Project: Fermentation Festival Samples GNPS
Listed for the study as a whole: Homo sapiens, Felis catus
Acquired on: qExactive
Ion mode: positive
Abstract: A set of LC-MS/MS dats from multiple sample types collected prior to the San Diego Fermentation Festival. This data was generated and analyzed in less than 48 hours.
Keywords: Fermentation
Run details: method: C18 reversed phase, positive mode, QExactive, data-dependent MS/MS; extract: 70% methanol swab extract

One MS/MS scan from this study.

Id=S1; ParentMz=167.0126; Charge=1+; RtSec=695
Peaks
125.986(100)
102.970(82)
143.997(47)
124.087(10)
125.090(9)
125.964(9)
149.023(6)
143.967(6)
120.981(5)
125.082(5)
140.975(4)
Reads as calcium adduct ion (CaC5H7N2O2+).
